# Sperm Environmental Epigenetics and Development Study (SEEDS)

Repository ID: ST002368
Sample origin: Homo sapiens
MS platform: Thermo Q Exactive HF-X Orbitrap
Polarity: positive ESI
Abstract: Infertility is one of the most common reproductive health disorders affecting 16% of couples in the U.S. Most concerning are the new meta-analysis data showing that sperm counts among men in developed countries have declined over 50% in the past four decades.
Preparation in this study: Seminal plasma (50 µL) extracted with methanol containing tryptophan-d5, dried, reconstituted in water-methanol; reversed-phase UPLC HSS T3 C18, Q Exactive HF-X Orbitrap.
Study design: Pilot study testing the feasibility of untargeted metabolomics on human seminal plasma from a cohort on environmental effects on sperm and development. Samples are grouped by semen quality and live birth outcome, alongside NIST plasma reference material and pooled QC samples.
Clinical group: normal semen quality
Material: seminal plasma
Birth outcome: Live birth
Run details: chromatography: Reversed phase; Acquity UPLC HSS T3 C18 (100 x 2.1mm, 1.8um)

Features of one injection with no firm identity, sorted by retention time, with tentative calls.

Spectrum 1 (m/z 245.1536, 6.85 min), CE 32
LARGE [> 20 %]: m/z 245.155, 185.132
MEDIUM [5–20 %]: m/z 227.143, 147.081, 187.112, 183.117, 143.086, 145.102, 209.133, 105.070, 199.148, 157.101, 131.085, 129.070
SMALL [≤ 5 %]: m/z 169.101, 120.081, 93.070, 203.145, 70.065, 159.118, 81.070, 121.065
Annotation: Losses from the precursor: H2O to 227.143, C2H4O2 to 185.132. Low-mass fragments fit 169.101 C13H13+, 157.101 C12H13+, 143.086 C11H11+, 131.085 C10H11+, 129.070 C10H9+, 105.070 C8H9+, 93.070 C7H9+, 70.065 C4H8N+. The spectrum may be mixed.

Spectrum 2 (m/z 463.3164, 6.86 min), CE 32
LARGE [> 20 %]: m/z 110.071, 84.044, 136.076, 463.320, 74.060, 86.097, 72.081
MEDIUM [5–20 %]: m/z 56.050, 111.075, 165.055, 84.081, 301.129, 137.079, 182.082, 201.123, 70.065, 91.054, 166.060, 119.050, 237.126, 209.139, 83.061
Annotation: Ion formula probably C26H43N2O5+. A better scan would help confirm this.

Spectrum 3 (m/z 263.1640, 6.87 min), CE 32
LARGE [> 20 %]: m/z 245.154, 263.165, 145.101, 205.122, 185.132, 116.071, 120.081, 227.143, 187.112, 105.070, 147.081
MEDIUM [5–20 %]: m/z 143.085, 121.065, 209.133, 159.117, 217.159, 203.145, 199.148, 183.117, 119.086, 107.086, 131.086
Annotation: Losses from the precursor: H2O to 245.154, 2 H2O to 227.143, CH2O2 to 217.159, 3 H2O to 209.133. Low-mass fragments fit 159.117 C12H15+, 145.101 C11H13+, 143.085 C11H11+, 131.086 C10H11+, 121.065 C8H9O+, 119.086 C9H11+, 107.086 C8H11+, 105.070 C8H9+.

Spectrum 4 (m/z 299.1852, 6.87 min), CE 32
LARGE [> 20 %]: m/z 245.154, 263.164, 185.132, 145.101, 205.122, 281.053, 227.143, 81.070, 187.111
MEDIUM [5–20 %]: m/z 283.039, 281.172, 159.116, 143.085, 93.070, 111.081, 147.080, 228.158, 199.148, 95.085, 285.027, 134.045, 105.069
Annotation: Assigned ions: 263.164 C16H23O3+, 245.154 C16H21O2+, 227.143 C16H19O+, 205.122 C13H17O2+, 185.132 C14H17+, 145.101 C11H13+. Ion C16H27O5+, likely [M+H]+ of C16H26O5; structure open.

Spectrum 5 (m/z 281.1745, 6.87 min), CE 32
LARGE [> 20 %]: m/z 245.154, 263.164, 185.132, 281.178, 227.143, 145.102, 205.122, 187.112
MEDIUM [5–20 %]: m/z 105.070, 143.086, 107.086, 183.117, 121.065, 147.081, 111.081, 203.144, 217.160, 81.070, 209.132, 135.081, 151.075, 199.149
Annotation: Ion C16H25O4+, likely [M+H]+ of C16H24O4; structure open.
Structure candidates for C16H24O4 [M+H]+, most likely first: CC1CCCC=CC2CC(O)CC2C(O)C=CC(=O)O1: 0.14 | CC(=O)C=CC1CCC(=O)C1CCCCCCC(=O)O: 0.05 | other: 0.81

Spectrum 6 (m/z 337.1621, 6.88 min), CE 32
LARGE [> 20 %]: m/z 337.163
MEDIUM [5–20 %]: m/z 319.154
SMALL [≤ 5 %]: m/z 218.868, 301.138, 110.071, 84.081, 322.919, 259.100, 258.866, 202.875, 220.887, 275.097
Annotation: Low-mass fragments fit 110.071 C5H8N3+, 84.081 C5H10N+. Often a marker: 110.071 (histidine immonium), 84.081 (lysine or pipecolate immonium); isomers are possible.

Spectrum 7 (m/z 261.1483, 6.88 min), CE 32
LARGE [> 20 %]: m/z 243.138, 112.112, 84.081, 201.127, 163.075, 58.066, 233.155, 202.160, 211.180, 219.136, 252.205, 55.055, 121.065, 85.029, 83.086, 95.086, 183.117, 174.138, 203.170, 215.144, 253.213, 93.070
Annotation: Losses from the precursor: H2O to 243.138, C2H4O2 to 201.127. Low-mass fragments fit 121.065 C8H9O+, 112.112 C7H14N+, 95.086 C7H11+, 85.029 C4H5O2+, 84.081 C5H10N+, 83.086 C6H11+, 58.066 C3H8N+, 55.055 C4H7+. Often a marker: 84.081 (lysine or pipecolate immonium); isomers are possible. The spectrum may be mixed.

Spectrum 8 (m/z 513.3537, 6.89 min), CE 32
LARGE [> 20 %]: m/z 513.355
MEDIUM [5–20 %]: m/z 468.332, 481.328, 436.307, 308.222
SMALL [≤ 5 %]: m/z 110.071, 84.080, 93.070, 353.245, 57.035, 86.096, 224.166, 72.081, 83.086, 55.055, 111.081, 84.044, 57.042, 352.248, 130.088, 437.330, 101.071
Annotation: Candidate ion formulas, none certain: C27H49N2O7+ 0.51. Assuming C27H49N2O7+: peaks explained: 481.328 C26H45N2O6+, 468.332 C26H46NO6+, 436.307 C25H42NO5+. Losses from the precursor: CH4O to 481.328, CH3NO to 468.332.

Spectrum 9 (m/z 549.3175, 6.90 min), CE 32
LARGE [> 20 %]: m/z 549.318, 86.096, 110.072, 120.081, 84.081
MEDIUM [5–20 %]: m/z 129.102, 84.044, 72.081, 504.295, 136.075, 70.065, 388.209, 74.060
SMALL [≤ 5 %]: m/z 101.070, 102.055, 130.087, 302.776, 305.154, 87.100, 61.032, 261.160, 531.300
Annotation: Losses from the precursor: CH3NO to 504.295. Low-mass fragments fit 120.081 C8H10N+, 110.072 C5H8N3+, 86.096 C5H12N+, 84.081 C5H10N+, 84.044 C4H6NO+, 74.060 C3H8NO+, 72.081 C4H10N+, 70.065 C4H8N+. Often a marker: 120.081 (phenylalanine immonium), 110.072 (histidine immonium), 86.096 (leucine or isoleucine immonium); isomers are possible. The spectrum may be mixed.

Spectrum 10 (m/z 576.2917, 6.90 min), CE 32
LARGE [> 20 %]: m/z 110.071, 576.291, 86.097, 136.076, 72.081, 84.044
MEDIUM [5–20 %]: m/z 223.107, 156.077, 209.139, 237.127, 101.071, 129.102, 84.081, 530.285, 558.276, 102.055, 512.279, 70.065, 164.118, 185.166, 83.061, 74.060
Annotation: Candidate ion formulas, none certain: C29H42N3O9+ 0.65. Top candidate: [M+H]+ of C29H41N3O9. Assuming C29H42N3O9+: peaks explained: 223.107 C11H15N2O3+, 136.076 C8H10NO+, 110.071 C5H8N3+, 86.097 C5H12N+, 84.044 C4H6NO+, 72.081 C4H10N+. The spectrum may be mixed.

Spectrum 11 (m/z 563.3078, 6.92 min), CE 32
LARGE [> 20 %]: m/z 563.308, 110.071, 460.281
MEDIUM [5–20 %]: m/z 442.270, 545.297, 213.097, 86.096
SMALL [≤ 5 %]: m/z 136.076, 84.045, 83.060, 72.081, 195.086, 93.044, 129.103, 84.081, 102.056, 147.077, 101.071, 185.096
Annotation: Candidate ion formulas, none certain: C28H43N4O8+ 0.71. Top candidate: [M+H]+ of C28H42N4O8. Losses from the precursor: H2O to 545.297. Low-mass fragments fit 136.076 C8H10NO+, 110.071 C5H8N3+, 86.096 C5H12N+, 84.045 C4H6NO+, 83.060 C4H7N2+, 72.081 C4H10N+. Often a marker: 110.071 (histidine immonium); isomers are possible.

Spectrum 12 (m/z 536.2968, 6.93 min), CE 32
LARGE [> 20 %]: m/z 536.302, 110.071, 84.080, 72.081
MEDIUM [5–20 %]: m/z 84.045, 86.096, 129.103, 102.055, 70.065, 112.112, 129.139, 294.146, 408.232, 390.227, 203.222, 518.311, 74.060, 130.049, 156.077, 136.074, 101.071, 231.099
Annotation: Candidate ion formulas, none certain: C27H42N3O8+ 0.36. Low-mass fragments fit 112.112 C7H14N+, 110.071 C5H8N3+, 102.055 C4H8NO2+, 86.096 C5H12N+, 84.080 C5H10N+, 84.045 C4H6NO+, 72.081 C4H10N+, 70.065 C4H8N+. Often a marker: 110.071 (histidine immonium), 86.096 (leucine or isoleucine immonium), 84.080 (lysine or pipecolate immonium); isomers are possible.

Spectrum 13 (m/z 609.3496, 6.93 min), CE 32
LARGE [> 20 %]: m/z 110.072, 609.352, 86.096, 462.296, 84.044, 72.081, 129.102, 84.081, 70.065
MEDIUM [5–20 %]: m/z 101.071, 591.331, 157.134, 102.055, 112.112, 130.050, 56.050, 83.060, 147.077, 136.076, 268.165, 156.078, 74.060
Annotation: Candidate ion formulas, none certain: C30H49N4O9+ 0.55. Top candidate: [M+H]+ of C30H48N4O9. Low-mass fragments fit 129.102 C6H13N2O+, 110.072 C5H8N3+, 101.071 C4H9N2O+, 86.096 C5H12N+, 84.081 C5H10N+, 84.044 C4H6NO+, 72.081 C4H10N+, 70.065 C4H8N+. Often a marker: 110.072 (histidine immonium), 86.096 (leucine or isoleucine immonium), 84.081 (lysine or pipecolate immonium); isomers are possible.

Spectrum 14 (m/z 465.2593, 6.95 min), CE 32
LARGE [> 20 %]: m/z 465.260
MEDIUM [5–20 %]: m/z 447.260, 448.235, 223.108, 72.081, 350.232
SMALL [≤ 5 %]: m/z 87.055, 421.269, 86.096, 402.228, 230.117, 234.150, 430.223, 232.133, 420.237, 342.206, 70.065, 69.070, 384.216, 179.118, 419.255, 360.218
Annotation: Assigned ions: 448.235 C24H34NO7+, 350.232 C20H32NO4+, 223.108 C11H15N2O3+, 72.081 C4H10N+. The ion is C24H37N2O7+. The spectrum may be mixed.

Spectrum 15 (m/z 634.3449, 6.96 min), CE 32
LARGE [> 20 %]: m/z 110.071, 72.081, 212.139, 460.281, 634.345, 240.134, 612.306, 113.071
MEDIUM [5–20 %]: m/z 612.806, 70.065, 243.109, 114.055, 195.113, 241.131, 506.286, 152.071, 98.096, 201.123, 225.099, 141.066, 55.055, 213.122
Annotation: Candidate ion formulas, none certain: C31H48N5O9+ 0.25. Low-mass fragments fit 152.071 C8H10NO2+, 141.066 C6H9N2O2+, 114.055 C5H8NO2+, 113.071 C5H9N2O+, 110.071 C5H8N3+, 98.096 C6H12N+, 72.081 C4H10N+, 70.065 C4H8N+. Often a marker: 110.071 (histidine immonium); isomers are possible.

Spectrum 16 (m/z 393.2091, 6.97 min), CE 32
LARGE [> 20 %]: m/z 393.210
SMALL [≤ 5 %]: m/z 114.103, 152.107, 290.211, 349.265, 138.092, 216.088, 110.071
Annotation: The ion is C16H34NaO9+. This ion alone may not settle the call.

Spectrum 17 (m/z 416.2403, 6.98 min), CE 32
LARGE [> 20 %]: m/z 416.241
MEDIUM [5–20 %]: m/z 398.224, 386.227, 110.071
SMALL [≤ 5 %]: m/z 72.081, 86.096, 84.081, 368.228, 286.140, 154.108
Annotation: Ion formula probably C22H35NNaO5+. This ion alone may not settle the call.

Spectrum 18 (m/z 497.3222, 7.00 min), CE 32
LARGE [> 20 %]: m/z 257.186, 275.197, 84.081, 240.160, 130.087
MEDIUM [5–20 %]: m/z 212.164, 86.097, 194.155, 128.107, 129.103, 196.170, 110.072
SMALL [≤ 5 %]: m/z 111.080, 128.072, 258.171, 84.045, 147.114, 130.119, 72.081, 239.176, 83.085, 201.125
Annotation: Candidate ion formulas, none certain: C26H45N2O7+ 0.78. Low-mass fragments fit 130.087 C6H12NO2+, 128.107 C7H14NO+, 86.097 C5H12N+, 84.081 C5H10N+. Often a marker: 84.081 (lysine or pipecolate immonium); isomers are possible.

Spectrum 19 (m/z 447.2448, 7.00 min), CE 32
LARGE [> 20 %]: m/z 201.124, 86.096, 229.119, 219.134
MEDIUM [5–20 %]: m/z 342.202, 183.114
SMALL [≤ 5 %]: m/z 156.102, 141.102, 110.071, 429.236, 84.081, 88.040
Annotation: Tentatively Asp-Leu-Leu-Ser, CC(C)CC(NC(=O)C(N)CC(=O)O)C(=O)NC(CC(C)C)C(=O)NC(CO)C(=O)O or a related isomer (C19H34N4O8, [M+H]+).

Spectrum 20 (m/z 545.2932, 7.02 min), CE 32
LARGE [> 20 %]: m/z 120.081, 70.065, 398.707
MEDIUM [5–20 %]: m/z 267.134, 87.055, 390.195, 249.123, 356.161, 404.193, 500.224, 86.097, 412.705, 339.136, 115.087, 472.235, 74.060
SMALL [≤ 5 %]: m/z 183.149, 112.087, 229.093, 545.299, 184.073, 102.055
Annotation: Ion C23H41N6O9+, likely [M+H]+ of C23H40N6O9; structure open. Likely class: Carboxylic acids and derivatives. A better scan would help confirm this.
Structure candidates for C23H40N6O9 [M+H]+, most likely first: CC(C)C(NC(=O)C(CC(=O)O)NC(=O)C(NC(=O)C(NC(=O)C(N)CC(N)=O)C(C)C)C(C)C)C(=O)O (in silico): 0.19 | other: 0.81

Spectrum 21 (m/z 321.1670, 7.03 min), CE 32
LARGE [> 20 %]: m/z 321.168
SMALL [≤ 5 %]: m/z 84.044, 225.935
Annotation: Ion formula probably C16H26NaO5+. This ion alone may not settle the call.

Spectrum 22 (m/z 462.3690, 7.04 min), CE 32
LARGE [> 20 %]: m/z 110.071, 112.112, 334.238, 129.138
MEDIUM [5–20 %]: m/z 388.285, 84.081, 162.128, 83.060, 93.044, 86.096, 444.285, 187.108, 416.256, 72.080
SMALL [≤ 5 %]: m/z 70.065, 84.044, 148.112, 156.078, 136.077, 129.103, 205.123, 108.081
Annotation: Candidate ion formulas, none certain: C27H48N3O3+ 0.79. Top candidate: [M+H]+ of C27H47N3O3. Low-mass fragments fit 162.128 C11H16N+, 129.138 C7H17N2+, 112.112 C7H14N+, 110.071 C5H8N3+, 93.044 C5H5N2+, 86.096 C5H12N+, 84.081 C5H10N+, 83.060 C4H7N2+. Often a marker: 110.071 (histidine immonium); isomers are possible. The spectrum may be mixed.
